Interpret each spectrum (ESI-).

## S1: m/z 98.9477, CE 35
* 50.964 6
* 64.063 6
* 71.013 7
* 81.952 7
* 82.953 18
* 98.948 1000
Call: Likely inorganic or metal-containing ion. Retention time: 173 s.

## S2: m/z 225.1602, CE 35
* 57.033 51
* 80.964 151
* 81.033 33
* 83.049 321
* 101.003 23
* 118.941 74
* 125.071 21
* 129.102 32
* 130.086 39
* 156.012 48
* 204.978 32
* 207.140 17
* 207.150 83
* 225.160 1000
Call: Composition C12H21N2O2-; not identified further. This scan alone may not settle the call. Retention time: 147 s.

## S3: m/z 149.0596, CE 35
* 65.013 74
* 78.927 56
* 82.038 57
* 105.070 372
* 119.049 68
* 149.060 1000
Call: Neutral losses: CH2O to 119.049, CO2 to 105.070. No formula scored well. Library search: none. Retention time: 124 s.

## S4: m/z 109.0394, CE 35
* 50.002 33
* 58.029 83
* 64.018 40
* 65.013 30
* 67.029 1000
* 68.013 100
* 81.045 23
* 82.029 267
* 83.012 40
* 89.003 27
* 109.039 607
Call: Neutral losses: HCN to 82.029, C2H2O to 67.029. No formula scored well. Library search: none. Retention time: 183 s.

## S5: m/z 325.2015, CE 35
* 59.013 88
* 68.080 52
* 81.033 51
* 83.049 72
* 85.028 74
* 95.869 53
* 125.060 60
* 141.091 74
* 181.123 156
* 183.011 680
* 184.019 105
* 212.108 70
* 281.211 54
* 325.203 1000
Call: Composition C18H29O5-; not identified further. This scan alone may not settle the call. Retention time: 133 s.

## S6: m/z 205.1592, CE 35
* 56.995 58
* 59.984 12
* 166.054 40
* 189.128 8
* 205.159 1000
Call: Best ion formula, uncertain: C14H21O-. Possibly formed in the source. Retention time: 179 s.

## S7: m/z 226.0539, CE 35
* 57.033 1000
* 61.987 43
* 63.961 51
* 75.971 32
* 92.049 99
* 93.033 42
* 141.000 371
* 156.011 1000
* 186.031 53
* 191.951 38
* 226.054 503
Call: Best ion formula, uncertain: C10H12NO3S-. The call may need more than this one scan. Retention time: 113 s.

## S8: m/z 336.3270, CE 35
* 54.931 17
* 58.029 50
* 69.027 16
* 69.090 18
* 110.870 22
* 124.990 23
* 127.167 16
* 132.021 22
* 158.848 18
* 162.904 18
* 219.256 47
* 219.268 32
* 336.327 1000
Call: Best ion formula, uncertain: C22H42NO-. This scan alone may not settle the call. Retention time: 171 s.

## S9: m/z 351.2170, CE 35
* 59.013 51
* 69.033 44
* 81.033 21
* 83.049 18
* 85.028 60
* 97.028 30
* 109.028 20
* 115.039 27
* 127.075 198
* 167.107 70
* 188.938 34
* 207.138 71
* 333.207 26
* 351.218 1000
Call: Likely formula C20H32O5 ([M-H]-, ion C20H31O5-). Retention time: 115 s.

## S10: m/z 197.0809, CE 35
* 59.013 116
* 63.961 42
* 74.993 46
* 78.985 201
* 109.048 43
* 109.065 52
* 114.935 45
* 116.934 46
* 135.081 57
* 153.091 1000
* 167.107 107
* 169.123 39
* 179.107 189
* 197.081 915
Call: Best ion formula, uncertain: C10H13O4-. This scan alone may not settle the call. Retention time: 130 s.

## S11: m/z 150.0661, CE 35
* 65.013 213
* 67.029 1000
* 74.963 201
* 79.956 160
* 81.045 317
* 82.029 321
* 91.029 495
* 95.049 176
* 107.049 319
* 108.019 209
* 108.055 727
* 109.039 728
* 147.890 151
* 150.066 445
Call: Neutral losses: C2H2O to 108.055, C3H6 to 108.019. No formula scored well. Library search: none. Retention time: 118 s.

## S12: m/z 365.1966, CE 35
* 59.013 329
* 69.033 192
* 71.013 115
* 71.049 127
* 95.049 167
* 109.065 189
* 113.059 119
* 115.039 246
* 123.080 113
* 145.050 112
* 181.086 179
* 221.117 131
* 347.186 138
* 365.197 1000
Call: Composition C20H29O6-; not identified further. This scan alone may not settle the call. Retention time: 117 s.

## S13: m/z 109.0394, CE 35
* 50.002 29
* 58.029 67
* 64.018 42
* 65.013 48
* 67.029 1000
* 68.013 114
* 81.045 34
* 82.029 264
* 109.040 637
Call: Neutral losses: HCN to 82.029, C2H2O to 67.029. No formula scored well. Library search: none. Retention time: 137 s.

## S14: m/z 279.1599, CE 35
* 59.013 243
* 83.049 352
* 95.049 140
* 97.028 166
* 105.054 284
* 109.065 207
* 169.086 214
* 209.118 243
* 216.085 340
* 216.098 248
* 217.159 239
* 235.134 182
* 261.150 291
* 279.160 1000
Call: Composition C16H23O4-; not identified further. Retention time: 119 s.

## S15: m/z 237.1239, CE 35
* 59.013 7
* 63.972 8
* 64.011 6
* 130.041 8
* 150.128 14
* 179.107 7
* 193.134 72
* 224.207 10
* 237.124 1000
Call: Best ion formula, uncertain: C12H17N2O3-. This scan alone may not settle the call. Retention time: 187 s.

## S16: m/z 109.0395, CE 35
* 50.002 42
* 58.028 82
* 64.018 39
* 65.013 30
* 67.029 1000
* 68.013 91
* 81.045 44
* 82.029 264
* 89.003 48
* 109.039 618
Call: Neutral losses: HCN to 82.029, C2H2O to 67.029. No formula scored well. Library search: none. Retention time: 160 s.

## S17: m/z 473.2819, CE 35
* 62.909 6
* 63.926 6
* 78.097 7
* 123.050 7
* 163.855 9
* 203.229 6
* 205.159 70 (C14H21O-)
* 252.154 7
* 253.307 7
* 267.115 8 (C14H20O3P-)
* 325.897 8
* 366.955 7
* 457.252 38 (C27H38O4P-)
* 473.283 1000 (C28H42O4P- precursor)
Call: Best ion formula, uncertain: C28H42O4P-. This scan alone may not settle the call. Retention time: 165 s.
Candidates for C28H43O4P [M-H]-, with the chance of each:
bis(3,5-ditert-butyl-4-hydroxyphenyl)phosphinic acid, CC(C)(C)c1cc(P(=O)(O)c2cc(C(C)(C)C)c(O)c(C(C)(C)C)c2)cc(C(C)(C)C)c1O, p=0.23
bis(2,4-ditert-butylphenyl) hydrogen phosphate, CC(C)(C)c1ccc(OP(=O)(O)Oc2ccc(C(C)(C)C)cc2C(C)(C)C)c(C(C)(C)C)c1, p=0.10
CC(C)(C)CC(C)(C)c1ccc(OP(=O)(O)Oc2ccc(C(C)(C)CC(C)(C)C)cc2)cc1, p=0.04
other, p=0.63

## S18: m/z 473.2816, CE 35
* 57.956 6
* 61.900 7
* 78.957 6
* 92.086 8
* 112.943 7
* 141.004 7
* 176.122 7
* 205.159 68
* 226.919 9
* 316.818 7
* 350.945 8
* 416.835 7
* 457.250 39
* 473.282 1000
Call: Best ion formula, uncertain: C28H42O4P-. This scan alone may not settle the call. Retention time: 130 s.

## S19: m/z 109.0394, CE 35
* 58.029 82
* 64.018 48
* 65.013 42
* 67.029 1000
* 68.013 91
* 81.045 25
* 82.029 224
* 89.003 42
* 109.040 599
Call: Neutral losses: HCN to 82.029, C2H2O to 67.029. No formula scored well. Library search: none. Retention time: 148 s.

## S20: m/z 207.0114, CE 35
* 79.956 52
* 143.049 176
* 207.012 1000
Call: Best ion formula, uncertain: C10H7O3S-. This scan alone may not settle the call. Retention time: 134 s.

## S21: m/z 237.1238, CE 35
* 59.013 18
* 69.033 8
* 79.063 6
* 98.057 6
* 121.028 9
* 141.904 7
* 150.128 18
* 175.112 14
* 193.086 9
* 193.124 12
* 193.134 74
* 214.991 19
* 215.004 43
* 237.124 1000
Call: Composition C12H17N2O3-; not identified further. This scan alone may not settle the call. Retention time: 128 s.

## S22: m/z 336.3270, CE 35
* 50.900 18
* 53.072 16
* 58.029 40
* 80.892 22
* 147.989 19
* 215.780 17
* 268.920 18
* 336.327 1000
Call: Best ion formula, uncertain: C22H42NO-. This scan alone may not settle the call. Retention time: 113 s.

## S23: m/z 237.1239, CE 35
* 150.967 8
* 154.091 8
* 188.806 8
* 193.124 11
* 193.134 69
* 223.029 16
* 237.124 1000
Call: Composition C12H17N2O3-; not identified further. This scan alone may not settle the call. Retention time: 152 s.

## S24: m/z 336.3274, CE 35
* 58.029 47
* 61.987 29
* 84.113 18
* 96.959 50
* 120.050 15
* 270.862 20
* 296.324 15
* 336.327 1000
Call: Best ion formula, uncertain: C22H42NO-. This scan alone may not settle the call. Retention time: 141 s.

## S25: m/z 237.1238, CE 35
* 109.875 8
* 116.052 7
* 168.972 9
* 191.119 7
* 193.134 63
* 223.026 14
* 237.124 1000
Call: Composition C12H17N2O3-; not identified further. This scan alone may not settle the call. Retention time: 164 s.

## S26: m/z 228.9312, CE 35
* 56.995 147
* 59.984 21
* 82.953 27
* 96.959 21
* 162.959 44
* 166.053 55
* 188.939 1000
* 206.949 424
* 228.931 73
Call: Likely inorganic or metal-containing ion. Retention time: 183 s.

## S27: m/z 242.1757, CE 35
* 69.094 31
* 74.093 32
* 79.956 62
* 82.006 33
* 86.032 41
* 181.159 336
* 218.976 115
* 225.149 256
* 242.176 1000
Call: Likely formula C13H25NO3 ([M-H]-, ion C13H24NO3-). Retention time: 131 s.

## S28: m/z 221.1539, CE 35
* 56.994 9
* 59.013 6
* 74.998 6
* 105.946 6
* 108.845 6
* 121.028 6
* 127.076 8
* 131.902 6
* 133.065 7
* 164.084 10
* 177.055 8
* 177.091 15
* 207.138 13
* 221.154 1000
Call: Best ion formula, uncertain: C14H21O2-. This scan alone may not settle the call. Retention time: 139 s.

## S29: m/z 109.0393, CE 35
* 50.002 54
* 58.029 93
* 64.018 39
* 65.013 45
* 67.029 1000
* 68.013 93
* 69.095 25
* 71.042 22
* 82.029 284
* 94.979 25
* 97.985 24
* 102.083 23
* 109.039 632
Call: Neutral losses: HCN to 82.029, C2H2O to 67.029. No formula scored well. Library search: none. Retention time: 127 s.

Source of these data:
Instrument: Q Exactive
Run type: pooled QC
Method: HILIC negative mode DDA
Run details: material: Marine particulate matter; chromatography: HILIC; SeQuant ZIC- pHILIC (150 x 2.1mm,5um)
Data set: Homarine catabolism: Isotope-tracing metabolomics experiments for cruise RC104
